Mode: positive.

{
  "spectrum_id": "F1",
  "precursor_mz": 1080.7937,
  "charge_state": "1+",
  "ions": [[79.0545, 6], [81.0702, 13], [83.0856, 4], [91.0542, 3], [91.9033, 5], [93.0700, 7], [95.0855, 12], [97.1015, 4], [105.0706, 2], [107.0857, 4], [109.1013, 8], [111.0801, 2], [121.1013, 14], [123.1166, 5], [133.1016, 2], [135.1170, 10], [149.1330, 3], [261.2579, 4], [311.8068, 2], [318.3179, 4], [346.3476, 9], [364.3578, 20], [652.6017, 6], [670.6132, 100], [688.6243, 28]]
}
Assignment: Low-mass fragments fit 135.1170 C10H15+, 109.1013 C8H13+, 95.0855 C7H11+, 93.0700 C7H9+, 81.0702 C6H9+. Eluted at 12.1 min.

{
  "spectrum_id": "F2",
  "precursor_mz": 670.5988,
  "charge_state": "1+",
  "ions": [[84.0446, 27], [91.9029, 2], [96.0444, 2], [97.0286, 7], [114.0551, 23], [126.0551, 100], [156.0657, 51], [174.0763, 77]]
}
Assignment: Best ion formula, uncertain: C40H80NO6+. A better scan would help confirm this. Eluted at 12.2 min.

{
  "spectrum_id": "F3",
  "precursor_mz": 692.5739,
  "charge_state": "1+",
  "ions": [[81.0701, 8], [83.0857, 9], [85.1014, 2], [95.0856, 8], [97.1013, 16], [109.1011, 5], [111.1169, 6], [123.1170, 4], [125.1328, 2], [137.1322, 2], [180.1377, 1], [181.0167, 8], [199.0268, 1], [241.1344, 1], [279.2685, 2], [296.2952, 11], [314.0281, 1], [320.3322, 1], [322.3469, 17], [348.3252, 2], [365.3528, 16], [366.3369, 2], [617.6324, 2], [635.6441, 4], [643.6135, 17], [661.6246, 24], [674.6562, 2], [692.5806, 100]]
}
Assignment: Reads as inorganic or metal-containing ion. A better scan would help confirm this. Eluted at 12.2 min.

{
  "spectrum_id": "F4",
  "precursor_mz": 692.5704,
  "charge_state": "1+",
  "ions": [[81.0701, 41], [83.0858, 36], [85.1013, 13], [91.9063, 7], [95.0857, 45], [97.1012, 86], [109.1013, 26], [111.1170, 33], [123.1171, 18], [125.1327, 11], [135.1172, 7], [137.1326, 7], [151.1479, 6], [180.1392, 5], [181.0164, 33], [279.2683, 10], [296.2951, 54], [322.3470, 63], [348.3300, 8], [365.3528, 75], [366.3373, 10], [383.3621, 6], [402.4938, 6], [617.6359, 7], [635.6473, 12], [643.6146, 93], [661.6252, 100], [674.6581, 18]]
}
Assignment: Low-mass fragments fit 111.1170 C8H15+, 97.1012 C7H13+, 95.0857 C7H11+, 83.0858 C6H11+, 81.0701 C6H9+. Eluted at 12.3 min.

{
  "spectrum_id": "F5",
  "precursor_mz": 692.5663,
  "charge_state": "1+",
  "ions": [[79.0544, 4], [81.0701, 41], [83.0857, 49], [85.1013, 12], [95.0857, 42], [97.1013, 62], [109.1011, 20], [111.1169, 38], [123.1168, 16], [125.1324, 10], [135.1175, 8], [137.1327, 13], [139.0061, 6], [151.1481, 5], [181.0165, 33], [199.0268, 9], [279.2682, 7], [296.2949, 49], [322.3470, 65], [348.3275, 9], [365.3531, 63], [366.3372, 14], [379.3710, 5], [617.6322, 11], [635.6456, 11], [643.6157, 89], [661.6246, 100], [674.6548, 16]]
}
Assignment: Low-mass fragments fit 111.1169 C8H15+, 97.1013 C7H13+, 95.0857 C7H11+, 83.0857 C6H11+, 81.0701 C6H9+. Eluted at 12.3 min.

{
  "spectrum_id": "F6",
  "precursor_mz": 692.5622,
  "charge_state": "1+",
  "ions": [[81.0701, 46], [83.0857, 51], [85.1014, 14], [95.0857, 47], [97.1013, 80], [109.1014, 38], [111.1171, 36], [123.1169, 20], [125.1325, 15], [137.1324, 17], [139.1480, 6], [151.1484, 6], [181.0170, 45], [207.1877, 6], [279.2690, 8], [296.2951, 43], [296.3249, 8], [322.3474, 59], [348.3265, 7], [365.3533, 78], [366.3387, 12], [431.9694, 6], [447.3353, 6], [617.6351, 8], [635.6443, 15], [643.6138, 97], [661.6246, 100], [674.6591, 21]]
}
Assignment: Low-mass fragments fit 109.1014 C8H13+, 97.1013 C7H13+, 95.0857 C7H11+, 83.0857 C6H11+, 81.0701 C6H9+. Eluted at 12.3 min.

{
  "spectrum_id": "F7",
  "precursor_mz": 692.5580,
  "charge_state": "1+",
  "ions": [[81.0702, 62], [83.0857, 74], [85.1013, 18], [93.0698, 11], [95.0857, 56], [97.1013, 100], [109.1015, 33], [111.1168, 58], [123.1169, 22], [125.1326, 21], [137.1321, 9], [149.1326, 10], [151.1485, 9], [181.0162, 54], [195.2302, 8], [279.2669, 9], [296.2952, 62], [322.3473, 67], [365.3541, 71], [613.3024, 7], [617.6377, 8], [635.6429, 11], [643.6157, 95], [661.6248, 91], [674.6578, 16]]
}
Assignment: Low-mass fragments fit 111.1168 C8H15+, 97.1013 C7H13+, 95.0857 C7H11+, 83.0857 C6H11+, 81.0702 C6H9+. Eluted at 12.4 min.

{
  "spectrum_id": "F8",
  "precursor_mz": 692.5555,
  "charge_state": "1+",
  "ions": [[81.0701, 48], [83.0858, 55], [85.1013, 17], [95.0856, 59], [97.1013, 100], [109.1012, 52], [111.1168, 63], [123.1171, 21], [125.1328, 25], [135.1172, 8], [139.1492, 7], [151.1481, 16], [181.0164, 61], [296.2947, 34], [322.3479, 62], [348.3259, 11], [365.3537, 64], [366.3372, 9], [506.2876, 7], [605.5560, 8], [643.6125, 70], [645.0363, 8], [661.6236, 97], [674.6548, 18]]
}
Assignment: Low-mass fragments fit 111.1168 C8H15+, 109.1012 C8H13+, 97.1013 C7H13+, 95.0856 C7H11+, 83.0858 C6H11+. Eluted at 12.4 min.

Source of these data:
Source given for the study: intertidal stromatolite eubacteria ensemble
Mass spectrometer: Q Exactive
Preparation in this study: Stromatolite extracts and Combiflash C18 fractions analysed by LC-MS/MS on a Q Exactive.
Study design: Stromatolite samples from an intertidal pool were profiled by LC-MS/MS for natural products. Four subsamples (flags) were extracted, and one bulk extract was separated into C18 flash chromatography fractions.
Setting: intertidal pool
Dataset: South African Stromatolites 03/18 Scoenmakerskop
